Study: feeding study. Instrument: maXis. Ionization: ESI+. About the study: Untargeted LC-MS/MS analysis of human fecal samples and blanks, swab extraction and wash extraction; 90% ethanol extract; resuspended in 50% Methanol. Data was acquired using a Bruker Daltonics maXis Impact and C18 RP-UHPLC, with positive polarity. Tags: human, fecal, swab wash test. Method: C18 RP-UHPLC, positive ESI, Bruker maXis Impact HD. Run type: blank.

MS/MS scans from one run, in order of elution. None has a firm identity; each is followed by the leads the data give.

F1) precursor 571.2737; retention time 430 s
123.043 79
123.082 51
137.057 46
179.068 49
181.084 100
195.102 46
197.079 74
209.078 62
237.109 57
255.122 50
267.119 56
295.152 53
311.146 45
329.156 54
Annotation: Candidate ion formulas, none certain: C26H44NaO12+ 0.11.

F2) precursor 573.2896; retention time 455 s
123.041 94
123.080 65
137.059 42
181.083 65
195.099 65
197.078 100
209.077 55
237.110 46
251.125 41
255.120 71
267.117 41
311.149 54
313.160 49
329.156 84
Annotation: Candidate ion formulas, none certain: C26H46NaO12+ 0.09.

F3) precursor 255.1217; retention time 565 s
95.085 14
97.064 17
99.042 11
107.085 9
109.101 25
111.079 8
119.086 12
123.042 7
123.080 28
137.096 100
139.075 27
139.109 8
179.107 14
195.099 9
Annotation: Not annotated.

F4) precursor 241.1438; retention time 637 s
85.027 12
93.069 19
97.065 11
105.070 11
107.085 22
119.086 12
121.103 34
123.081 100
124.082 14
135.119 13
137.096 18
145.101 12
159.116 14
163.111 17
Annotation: Ion formula probably C13H21O4+.
Fragment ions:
  m/z 163.111 C11H15O+ loss of C2H6O3
  m/z 159.116 C12H15+ loss of CH6O4
  m/z 145.101 C11H13+ loss of C2H8O4
  m/z 119.086 C9H11+
  m/z 107.085 C8H11+
  m/z 105.070 C8H9+
  m/z 97.065 C6H9O+
  m/z 93.069 C7H9+
  m/z 85.027 C4H5O2+

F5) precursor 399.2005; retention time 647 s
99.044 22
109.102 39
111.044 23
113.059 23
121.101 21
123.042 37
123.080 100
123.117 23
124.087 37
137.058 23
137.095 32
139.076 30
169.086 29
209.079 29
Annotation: Small ions: 109.102 C8H13+. Candidate ion formulas, none certain: C18H32NaO8+ 0.10.
